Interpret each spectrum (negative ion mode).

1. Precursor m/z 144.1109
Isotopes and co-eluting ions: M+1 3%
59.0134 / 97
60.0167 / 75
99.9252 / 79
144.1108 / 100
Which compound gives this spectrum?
Best ion formula, uncertain: C8H15O2-. The selected precursor is its M+1 isotope peak. Observed at 31 s. Energy setting: 35.

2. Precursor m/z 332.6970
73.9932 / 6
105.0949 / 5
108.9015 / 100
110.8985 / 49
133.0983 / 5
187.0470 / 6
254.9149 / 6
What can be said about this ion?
Likely inorganic or metal-containing ion. Confidence 0.65. Observed at 30 s. Energy setting: 35.

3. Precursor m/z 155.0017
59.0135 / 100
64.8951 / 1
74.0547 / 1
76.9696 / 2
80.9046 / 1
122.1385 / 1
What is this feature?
Ranked ion formulas (unconfirmed): C3H7O5S- (72% of fragment height). Top candidate: [M-H]- of C3H8O5S. Observed at 27 s. Energy setting: 35.

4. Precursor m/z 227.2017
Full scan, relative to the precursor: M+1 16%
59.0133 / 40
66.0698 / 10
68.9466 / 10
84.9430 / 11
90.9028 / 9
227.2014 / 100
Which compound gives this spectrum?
Ion C14H27O2-, likely [M-H]- of C14H28O2; structure open. Observed at 25 s. Energy setting: 35.

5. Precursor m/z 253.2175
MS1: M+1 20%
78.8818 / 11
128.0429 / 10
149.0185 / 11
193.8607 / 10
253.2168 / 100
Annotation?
Best ion formula, uncertain: C16H29O2-. Observed at 30 s. Energy setting: 35.

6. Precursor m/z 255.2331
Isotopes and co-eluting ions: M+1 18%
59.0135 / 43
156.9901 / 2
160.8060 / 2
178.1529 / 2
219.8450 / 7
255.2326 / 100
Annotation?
Tentatively Palmitic acid, CCCCCCCCCCCCCCCC(=O)O or a related isomer (C16H32O2, [M-H]-). Confidence 0.54. Observed at 27 s. Energy setting: 35.
Peaks: 59.0135: C2H3O2- (loss of C14H28) | 255.2326: C16H31O2- (precursor)
Chance of each structure for C16H32O2 [M-H]-: Palmitic acid, CCCCCCCCCCCCCCCC(=O)O 27% | other 73%

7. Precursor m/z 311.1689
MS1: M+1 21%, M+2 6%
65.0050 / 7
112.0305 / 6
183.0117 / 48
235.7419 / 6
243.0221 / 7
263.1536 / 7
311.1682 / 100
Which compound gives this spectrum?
Best ion formula, uncertain: C17H27O3S-. Confidence 0.53. Observed at 33 s. Energy setting: 35.
Peaks: 183.0117: C8H7O3S- (loss of C9H20) | 311.1682: C17H27O3S- (precursor)
Chance of each structure for C17H28O3S [M-H]-: C11-LAS, CCCCCCC(CCCC)c1ccc(S(=O)(=O)O)cc1 23% | 4-undecan-3-ylbenzenesulfonic acid, CCCCCCCCC(CC)c1ccc(S(=O)(=O)O)cc1 6% | 4-undecylbenzenesulfonic acid, CCCCCCCCCCCc1ccc(S(=O)(=O)O)cc1 4% | other 67%

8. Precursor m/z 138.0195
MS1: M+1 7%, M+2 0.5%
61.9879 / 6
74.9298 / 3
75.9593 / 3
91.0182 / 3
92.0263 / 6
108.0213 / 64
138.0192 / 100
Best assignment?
Ion formula C6H4NO3-; adduct and structure open. Observed at 32 s. Energy setting: 35.

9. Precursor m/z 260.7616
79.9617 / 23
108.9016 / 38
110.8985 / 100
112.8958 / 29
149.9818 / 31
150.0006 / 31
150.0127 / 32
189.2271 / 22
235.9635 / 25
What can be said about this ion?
Likely inorganic or metal-containing ion. Confidence 0.80. Observed at 28 s. Energy setting: 35.

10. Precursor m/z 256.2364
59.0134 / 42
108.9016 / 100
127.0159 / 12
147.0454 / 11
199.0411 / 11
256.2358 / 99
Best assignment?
Ion formula C16H31O2-; adduct and structure open. The selected precursor is its M+1 isotope peak. The spectrum may be mixed. Observed at 26 s. Energy setting: 35.

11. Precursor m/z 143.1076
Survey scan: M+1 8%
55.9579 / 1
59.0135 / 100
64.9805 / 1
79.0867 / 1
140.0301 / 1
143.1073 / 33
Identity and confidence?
Ion C8H15O2-, likely [M-H]- of C8H16O2; structure open. Confidence 0.75. Observed at 32 s. Energy setting: 35.
Peaks: 59.0135: C2H3O2- (loss of C6H12) | 143.1073: C8H15O2- (precursor)
Chance of each structure for C8H16O2 [M-H]-: Hexyl acetate, CCCCCCOC(C)=O 25% | other 75%

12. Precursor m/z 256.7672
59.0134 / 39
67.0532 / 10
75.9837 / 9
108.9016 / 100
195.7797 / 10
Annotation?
Likely inorganic or metal-containing ion. Confidence 0.65. The spectrum may be mixed. Observed at 32 s. Energy setting: 35.

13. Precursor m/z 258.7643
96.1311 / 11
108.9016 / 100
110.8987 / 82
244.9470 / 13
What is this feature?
Likely inorganic or metal-containing ion. Confidence 0.65. Observed at 25 s. Energy setting: 35.

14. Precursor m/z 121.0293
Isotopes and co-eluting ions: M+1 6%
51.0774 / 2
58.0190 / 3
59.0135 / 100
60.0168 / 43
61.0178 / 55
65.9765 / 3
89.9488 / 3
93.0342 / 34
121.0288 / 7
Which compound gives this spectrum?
Ion C7H5O2-, likely [M-H]- of C7H6O2; structure open. Observed at 25 s. Energy setting: 35.

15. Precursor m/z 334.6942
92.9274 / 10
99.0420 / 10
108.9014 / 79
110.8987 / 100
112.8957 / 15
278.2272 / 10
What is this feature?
Likely inorganic or metal-containing ion. Confidence 0.80. Observed at 26 s. Energy setting: 35.

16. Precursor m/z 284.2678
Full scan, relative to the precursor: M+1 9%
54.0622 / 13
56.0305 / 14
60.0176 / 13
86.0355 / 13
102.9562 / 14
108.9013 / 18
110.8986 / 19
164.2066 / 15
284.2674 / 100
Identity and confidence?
Best ion formula, uncertain: C18H35O2-. The selected precursor is its M+1 isotope peak. Observed at 28 s. Energy setting: 35.

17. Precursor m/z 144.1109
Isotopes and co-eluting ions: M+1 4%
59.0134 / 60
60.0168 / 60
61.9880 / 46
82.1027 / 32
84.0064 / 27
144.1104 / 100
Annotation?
Ion formula C8H15O2-; adduct and structure open. The selected precursor is its M+1 isotope peak. Observed at 25 s. Energy setting: 35.

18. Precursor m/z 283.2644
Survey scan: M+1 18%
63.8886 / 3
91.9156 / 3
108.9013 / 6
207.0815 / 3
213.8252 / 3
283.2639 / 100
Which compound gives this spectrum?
Best ion formula, uncertain: C18H35O2-. Observed at 34 s. Energy setting: 35.

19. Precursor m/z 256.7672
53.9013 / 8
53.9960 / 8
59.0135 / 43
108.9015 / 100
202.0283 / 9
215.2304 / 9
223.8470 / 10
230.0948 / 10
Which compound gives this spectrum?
Likely inorganic or metal-containing ion. A better scan would help confirm this. Confidence 0.78. The spectrum may be mixed. Observed at 27 s. Energy setting: 35.

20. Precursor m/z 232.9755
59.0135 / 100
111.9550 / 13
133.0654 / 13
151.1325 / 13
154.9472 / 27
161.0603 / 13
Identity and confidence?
Ranked ion formulas (unconfirmed): C7H5O7S- (34% of fragment height). The spectrum may be mixed. Observed at 26 s. Energy setting: 35.

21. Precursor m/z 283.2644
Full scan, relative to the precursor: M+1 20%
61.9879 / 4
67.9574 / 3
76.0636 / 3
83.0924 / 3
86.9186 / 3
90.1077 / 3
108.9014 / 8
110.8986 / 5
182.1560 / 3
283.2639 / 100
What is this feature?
Best ion formula, uncertain: C18H35O2-. Observed at 29 s. Energy setting: 35.

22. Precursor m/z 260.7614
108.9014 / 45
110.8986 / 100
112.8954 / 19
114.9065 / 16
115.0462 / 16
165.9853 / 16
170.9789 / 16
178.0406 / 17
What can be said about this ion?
Likely inorganic or metal-containing ion. A better scan would help confirm this. Confidence 0.78. Observed at 33 s. Energy setting: 35.

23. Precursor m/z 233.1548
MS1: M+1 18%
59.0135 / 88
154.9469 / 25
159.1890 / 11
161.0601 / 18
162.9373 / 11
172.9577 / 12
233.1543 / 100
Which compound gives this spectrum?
Ion C15H21O2-, likely [M-H]- of C15H22O2; structure open. Confidence 0.80. Observed at 34 s. Energy setting: 35.
Peaks: 59.0135: C2H3O2- (loss of C13H18) | 161.0601: C10H9O2- (loss of C5H12) | 233.1543: C15H21O2- (precursor)

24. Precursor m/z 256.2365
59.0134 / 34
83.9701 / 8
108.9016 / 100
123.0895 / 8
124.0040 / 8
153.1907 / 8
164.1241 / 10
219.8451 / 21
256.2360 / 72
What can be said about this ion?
Ion formula C16H31O2-; adduct and structure open. The selected precursor is its M+1 isotope peak. The spectrum may be mixed. Observed at 31 s. Energy setting: 35.

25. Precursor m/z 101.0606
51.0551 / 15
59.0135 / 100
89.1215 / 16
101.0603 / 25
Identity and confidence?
Ion C5H9O2-, likely [M-H]- of C5H10O2; structure open. Confidence 0.76. Observed at 31 s. Energy setting: 35.
Peaks: 59.0135: C2H3O2- (loss of C3H6) | 101.0603: C5H9O2- (precursor)
Chance of each structure for C5H10O2 [M-H]-: Isopropyl acetate, CC(=O)OC(C)C 30% | Propyl acetate, CCCOC(C)=O 17% | isovalerate, CC(C)CC(=O)O 5% | pent-4-ene-2,2-diol, C=CCC(C)(O)O 3% | other 45%

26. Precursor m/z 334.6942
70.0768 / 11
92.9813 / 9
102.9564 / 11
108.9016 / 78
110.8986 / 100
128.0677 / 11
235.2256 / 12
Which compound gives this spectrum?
Likely inorganic or metal-containing ion. Confidence 0.65. Observed at 31 s. Energy setting: 35.

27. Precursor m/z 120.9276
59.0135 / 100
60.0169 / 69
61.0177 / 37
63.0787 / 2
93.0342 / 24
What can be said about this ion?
Unknown. The spectrum may be mixed. Observed at 28 s. Energy setting: 35.

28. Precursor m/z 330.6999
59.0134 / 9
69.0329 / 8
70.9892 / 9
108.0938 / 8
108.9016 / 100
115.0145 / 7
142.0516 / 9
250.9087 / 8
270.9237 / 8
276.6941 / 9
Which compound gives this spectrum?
Likely inorganic or metal-containing ion. A better scan would help confirm this. Confidence 0.78. Observed at 27 s. Energy setting: 35.

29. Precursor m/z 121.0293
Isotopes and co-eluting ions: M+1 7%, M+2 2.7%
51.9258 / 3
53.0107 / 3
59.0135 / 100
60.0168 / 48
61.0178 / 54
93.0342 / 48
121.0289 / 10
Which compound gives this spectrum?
Ion C7H5O2-, likely [M-H]- of C7H6O2; structure open. Observed at 30 s. Energy setting: 35.

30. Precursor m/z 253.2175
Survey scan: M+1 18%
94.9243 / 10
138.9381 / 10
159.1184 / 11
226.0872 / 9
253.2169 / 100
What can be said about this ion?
Best ion formula, uncertain: C16H29O2-. Observed at 25 s. Energy setting: 35.

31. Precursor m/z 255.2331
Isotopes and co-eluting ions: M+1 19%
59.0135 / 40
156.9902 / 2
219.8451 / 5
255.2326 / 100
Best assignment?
Tentatively Palmitic acid, CCCCCCCCCCCCCCCC(=O)O or a related isomer (C16H32O2, [M-H]-). Confidence 0.54. Observed at 32 s. Energy setting: 35.
Peaks: 59.0135: C2H3O2- (loss of C14H28) | 255.2326: C16H31O2- (precursor)
Chance of each structure for C16H32O2 [M-H]-: Palmitic acid, CCCCCCCCCCCCCCCC(=O)O 27% | other 73%

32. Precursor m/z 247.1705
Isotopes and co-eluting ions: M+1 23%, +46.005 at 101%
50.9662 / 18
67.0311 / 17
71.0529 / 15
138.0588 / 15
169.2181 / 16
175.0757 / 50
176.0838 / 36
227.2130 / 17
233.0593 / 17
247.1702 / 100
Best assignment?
Best ion formula, uncertain: C16H23O2-. Observed at 29 s. Energy setting: 35.

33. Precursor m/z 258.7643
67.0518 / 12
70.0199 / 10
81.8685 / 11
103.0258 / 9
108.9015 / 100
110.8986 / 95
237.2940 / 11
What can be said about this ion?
Likely inorganic or metal-containing ion. Confidence 0.65. Observed at 30 s. Energy setting: 35.

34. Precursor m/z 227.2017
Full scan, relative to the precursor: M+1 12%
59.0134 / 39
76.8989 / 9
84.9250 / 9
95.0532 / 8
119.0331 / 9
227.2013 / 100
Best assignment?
Ion C14H27O2-, likely [M-H]- of C14H28O2; structure open. Confidence 0.73. Observed at 30 s. Energy setting: 35.
Peaks: 59.0134: C2H3O2- (loss of C12H24) | 227.2013: C14H27O2- (precursor)
Chance of each structure for C14H28O2 [M-H]-: Dodecyl acetate, CCCCCCCCCCCCOC(C)=O 25% | dodecan-6-yl acetate, CCCCCCC(CCCCC)OC(C)=O 4% | 10-methylundecyl acetate, CC(=O)OCCCCCCCCCC(C)C 3% | other 68%

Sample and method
Organism or sample type: Vibrio cholerae
Mass spectrometer: Thermo Fusion Orbitrap
Strain: N16961 background
Method: hilic neg
Material: bacterial cells
Sample: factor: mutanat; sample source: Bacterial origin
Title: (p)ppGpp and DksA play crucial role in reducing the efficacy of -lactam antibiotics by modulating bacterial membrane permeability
